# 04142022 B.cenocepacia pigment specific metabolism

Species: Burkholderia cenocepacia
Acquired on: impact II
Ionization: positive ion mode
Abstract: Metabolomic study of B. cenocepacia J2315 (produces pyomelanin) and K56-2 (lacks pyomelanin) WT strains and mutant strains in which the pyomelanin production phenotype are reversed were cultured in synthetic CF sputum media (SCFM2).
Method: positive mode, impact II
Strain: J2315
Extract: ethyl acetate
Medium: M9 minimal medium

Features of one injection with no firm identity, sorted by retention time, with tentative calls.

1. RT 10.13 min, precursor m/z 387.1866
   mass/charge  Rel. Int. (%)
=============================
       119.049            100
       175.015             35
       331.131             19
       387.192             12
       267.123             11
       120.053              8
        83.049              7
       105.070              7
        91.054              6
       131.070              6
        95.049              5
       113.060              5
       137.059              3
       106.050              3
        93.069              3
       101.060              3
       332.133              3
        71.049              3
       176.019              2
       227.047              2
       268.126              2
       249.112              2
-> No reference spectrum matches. No formula scored well. By mass alone: 131.070 C6H11O3+, 105.070 C8H9+, 95.049 C6H7O+, 91.054 C7H7+, 83.049 C5H7O+.

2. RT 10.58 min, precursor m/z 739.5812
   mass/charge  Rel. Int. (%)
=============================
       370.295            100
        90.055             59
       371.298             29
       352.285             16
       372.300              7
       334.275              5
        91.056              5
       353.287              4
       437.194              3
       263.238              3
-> Tentative composition C42H79N2O8+. Another ion of the same compound would help confirm this.
Peak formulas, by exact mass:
90.055 C3H8NO2+
352.285 C21H38NO3+
370.295 C21H40NO4+

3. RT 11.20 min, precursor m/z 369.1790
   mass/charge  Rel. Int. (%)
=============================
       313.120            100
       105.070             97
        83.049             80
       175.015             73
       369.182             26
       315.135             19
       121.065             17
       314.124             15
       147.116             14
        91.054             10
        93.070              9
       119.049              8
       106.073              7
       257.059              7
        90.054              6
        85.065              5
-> Tentative composition C21H25N2O4+. This scan alone may not settle the call.
Peak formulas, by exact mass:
83.049 C5H7O+
85.065 C5H9O+
90.054 C3H8NO2+
91.054 C7H7+
93.070 C7H9+
105.070 C8H9+
119.049 C8H7O+
121.065 C8H9O+
147.116 C11H15+
369.182 precursor

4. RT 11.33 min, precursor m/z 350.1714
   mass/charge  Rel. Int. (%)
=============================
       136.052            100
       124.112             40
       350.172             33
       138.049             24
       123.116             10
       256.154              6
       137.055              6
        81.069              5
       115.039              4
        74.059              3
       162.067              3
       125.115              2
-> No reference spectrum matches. No formula scored well. By mass alone: 124.112 C8H14N+, 123.116 C9H15+.

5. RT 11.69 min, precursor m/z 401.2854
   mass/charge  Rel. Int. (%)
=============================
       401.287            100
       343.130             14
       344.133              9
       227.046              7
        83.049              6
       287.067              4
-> The ion is C20H42NaO6+. Another ion of the same compound would help confirm this.

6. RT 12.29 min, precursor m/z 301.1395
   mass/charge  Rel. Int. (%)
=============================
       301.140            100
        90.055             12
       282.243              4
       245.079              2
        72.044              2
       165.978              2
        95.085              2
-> Tentative composition C16H22NaO4+. Another ion of the same compound would help confirm this.

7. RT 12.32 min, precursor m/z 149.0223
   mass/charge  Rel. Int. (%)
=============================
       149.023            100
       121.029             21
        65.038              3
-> The ion is C8H5O3+.
Peak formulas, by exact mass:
65.038 C5H5+ loss of C3O3
121.029 C7H5O2+ loss of CO
149.023 precursor

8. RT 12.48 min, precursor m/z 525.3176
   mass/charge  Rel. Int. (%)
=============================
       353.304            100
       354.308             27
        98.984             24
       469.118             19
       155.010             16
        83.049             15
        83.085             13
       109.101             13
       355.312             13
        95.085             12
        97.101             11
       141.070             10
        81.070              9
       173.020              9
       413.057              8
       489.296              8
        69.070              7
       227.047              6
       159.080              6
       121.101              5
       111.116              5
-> C25H50O9P+; most likely C25H49O9P as [M+H]+. No structure assigned.
Peak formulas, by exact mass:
69.070 C5H9+
81.070 C6H9+
83.049 C5H7O+
83.085 C6H11+
95.085 C7H11+
97.101 C7H13+
98.984 H4O4P+
109.101 C8H13+
111.116 C8H15+
121.101 C9H13+
141.070 C11H9+
155.010 C3H8O5P+
159.080 C11H11O+
173.020 C3H10O6P+
227.047 C10H12O4P+
353.304 C22H41O3+
489.296 C25H46O7P+ loss of 2 H2O

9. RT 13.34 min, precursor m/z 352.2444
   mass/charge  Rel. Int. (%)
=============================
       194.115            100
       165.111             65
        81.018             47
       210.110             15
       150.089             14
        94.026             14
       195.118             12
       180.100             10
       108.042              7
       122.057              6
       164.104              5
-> C18H35NNaO4+; most likely C18H35NO4 as [M+Na]+. No structure assigned.
Peak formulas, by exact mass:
81.018 CH5O4+
94.026 C3H5NNaO+
108.042 C4H7NNaO+
122.057 C5H9NNaO+
150.089 C7H13NNaO+
164.104 C8H15NNaO+
165.111 C7H17O4+
180.100 C8H15NNaO2+
194.115 C9H17NNaO2+
210.110 C9H17NNaO3+
Structure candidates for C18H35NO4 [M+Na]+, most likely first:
CCCCCCCCC1OOC(CCCCCCCC(N)=O)O1 (in silico), p=19%
something else, p=81%

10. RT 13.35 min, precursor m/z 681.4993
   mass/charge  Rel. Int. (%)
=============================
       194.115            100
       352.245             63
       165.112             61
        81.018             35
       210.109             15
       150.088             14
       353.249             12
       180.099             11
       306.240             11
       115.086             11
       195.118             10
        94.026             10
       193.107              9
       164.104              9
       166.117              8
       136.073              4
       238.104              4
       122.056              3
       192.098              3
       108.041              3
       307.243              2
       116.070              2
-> C36H70N2NaO8+; most likely C18H35NO4 as [2M+Na]+. No structure assigned. Another ion of the same compound would help confirm this.
Peak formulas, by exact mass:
81.018 CH5O4+
94.026 C3H5NNaO+
115.086 C5H11N2O+
136.073 C6H11NNaO+
150.088 C7H13NNaO+
164.104 C8H15NNaO+
165.112 C7H17O4+
180.099 C8H15NNaO2+
193.107 C8H17O5+
194.115 C9H17NNaO2+
210.109 C9H17NNaO3+
238.104 C10H17NNaO4+
306.240 C17H33NNaO2+
352.245 C18H35NNaO4+

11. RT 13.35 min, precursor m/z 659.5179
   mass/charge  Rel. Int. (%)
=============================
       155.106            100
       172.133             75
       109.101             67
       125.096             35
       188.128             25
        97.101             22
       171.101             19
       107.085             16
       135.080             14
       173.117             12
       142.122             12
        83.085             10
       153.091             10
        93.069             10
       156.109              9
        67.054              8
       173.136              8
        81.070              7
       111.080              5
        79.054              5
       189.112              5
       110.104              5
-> Tentative composition C36H71N2O8+. Another ion of the same compound would help confirm this.
Peak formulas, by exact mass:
67.054 C5H7+
79.054 C6H7+
81.070 C6H9+
83.085 C6H11+
93.069 C7H9+
97.101 C7H13+
107.085 C8H11+
109.101 C8H13+
111.080 C7H11O+
125.096 C8H13O+
135.080 C9H11O+
142.122 C8H16NO+
153.091 C9H13O2+
155.106 C9H15O2+
171.101 C9H15O3+
172.133 C9H18NO2+
173.117 C9H17O3+
188.128 C9H18NO3+
189.112 C9H17O4+

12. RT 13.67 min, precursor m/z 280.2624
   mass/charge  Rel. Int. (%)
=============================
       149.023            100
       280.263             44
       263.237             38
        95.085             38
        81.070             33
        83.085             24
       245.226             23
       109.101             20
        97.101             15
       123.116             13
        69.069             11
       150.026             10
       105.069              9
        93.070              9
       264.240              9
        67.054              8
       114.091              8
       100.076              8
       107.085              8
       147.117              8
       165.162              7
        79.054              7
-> The ion is C18H34NO+.
Peak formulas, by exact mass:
67.054 C5H7+
69.069 C5H9+
79.054 C6H7+
81.070 C6H9+
83.085 C6H11+
93.070 C7H9+
95.085 C7H11+
97.101 C7H13+
100.076 C5H10NO+
105.069 C8H9+
107.085 C8H11+
109.101 C8H13+
114.091 C6H12NO+
123.116 C9H15+
147.117 C11H15+
245.226 C18H29+ loss of H2O + NH3
263.237 C18H31O+ loss of NH3
280.263 precursor

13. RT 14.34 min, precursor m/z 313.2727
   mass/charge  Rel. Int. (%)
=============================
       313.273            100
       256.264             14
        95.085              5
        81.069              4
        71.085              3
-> The ion is C19H37O3+. This scan alone may not settle the call.

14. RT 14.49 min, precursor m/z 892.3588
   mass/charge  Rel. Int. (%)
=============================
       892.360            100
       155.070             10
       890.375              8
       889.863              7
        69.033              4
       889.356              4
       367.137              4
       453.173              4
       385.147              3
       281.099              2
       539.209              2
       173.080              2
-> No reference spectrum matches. No formula scored well. By mass alone: 155.070 C8H11O3+, 69.033 C4H5O+.

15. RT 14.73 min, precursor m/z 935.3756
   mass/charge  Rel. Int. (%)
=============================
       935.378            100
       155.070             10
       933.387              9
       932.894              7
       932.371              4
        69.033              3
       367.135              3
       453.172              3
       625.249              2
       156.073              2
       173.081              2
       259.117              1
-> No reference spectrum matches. No formula scored well. By mass alone: 155.070 C8H11O3+, 69.033 C4H5O+.

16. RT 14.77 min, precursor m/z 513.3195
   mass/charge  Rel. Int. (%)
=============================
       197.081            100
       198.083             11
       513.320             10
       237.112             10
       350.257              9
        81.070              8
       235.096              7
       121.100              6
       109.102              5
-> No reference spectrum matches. No formula scored well. By mass alone: 121.100 C9H13+, 109.102 C8H13+, 81.070 C6H9+.

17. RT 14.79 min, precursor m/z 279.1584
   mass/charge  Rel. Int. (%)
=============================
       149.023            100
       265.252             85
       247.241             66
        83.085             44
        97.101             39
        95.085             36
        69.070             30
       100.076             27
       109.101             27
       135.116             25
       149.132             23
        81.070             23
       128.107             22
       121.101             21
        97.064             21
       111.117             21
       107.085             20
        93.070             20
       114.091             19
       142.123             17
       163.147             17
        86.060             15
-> Tentative composition C16H23O4+.
Peak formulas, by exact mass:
69.070 C5H9+
81.070 C6H9+
83.085 C6H11+
93.070 C7H9+
95.085 C7H11+
97.064 C6H9O+
97.101 C7H13+
107.085 C8H11+
109.101 C8H13+
111.117 C8H15+
121.101 C9H13+
135.116 C10H15+
149.023 C8H5O3+
149.132 C11H17+
163.147 C12H19+

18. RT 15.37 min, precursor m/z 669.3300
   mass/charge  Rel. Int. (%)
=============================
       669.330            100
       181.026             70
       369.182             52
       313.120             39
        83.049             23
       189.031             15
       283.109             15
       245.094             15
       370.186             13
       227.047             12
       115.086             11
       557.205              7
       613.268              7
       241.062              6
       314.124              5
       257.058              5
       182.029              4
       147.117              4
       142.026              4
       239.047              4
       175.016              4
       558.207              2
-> Tentative composition C34H55O9P2+.
Peak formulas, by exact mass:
83.049 C5H7O+
147.117 C11H15+
181.026 C5H10O5P+
189.031 C7H10O4P+
227.047 C10H12O4P+
239.047 C11H12O4P+
241.062 C11H14O4P+
245.094 C11H18O4P+
257.058 C11H14O5P+
283.109 C14H20O4P+
313.120 C15H22O5P+
369.182 C19H30O5P+
557.205 C26H39O9P2+
613.268 C30H47O9P2+ loss of C4H8
669.330 precursor

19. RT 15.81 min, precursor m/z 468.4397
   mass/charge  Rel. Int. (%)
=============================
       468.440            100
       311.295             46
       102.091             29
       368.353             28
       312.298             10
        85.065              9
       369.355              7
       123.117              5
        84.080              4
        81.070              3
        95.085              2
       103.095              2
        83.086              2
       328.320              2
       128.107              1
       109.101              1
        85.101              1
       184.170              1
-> [M+H]+ of C29H57NO3; a weak lead is CCCCCCCCCCCCCCCCCC(=O)OCCN1C(C)(C)CC(O)CC1(C)C or something close to it. Likely class: Fatty Acyls.
Peak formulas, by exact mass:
81.070 C6H9+
84.080 C5H10N+
85.065 C5H9O+
95.085 C7H11+
102.091 C5H12NO+
123.117 C9H15+
311.295 C20H39O2+
368.353 C23H46NO2+
468.440 precursor
Structure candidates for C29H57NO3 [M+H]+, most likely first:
CCCCCCCCCCCCCCCCCC(=O)OCCN1C(C)(C)CC(O)CC1(C)C, p=60%
something else, p=40%

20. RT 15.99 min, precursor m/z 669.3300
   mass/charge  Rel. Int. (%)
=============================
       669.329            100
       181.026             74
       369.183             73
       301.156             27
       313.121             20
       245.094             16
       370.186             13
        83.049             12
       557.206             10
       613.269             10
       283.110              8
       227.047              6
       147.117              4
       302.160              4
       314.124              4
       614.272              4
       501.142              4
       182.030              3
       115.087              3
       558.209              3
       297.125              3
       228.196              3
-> Tentative composition C34H55O9P2+.
Peak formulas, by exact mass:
83.049 C5H7O+
147.117 C11H15+
181.026 C5H10O5P+
227.047 C10H12O4P+
245.094 C11H18O4P+
283.110 C14H20O4P+
301.156 C15H26O4P+
313.121 C22H17O2+
369.183 C19H30O5P+
501.142 C22H31O9P2+
557.206 C26H39O9P2+
613.269 C30H47O9P2+ loss of C4H8
669.329 precursor

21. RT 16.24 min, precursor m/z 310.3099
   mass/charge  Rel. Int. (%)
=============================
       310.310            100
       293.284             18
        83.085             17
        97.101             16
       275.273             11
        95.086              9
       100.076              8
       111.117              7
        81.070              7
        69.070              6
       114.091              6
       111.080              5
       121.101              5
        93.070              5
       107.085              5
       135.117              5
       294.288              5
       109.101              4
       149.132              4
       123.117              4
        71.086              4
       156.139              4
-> C20H40NO+; most likely C20H39NO as [M+H]+. No structure assigned.
Peak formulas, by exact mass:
69.070 C5H9+
71.086 C5H11+
81.070 C6H9+
83.085 C6H11+
93.070 C7H9+
95.086 C7H11+
97.101 C7H13+
100.076 C5H10NO+
107.085 C8H11+
109.101 C8H13+
111.080 C7H11O+
111.117 C8H15+
114.091 C6H12NO+
121.101 C9H13+
123.117 C9H15+
135.117 C10H15+
149.132 C11H17+
156.139 C9H18NO+
275.273 C20H35+ loss of H2O + NH3
293.284 C20H37O+ loss of NH3
310.310 precursor

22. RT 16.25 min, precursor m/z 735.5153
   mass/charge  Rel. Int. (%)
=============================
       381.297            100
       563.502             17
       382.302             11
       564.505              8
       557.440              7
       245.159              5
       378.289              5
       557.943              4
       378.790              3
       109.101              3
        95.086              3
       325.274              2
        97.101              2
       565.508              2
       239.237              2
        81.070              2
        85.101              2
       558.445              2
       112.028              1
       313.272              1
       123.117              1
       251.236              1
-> Tentative composition C39H76O10P+.
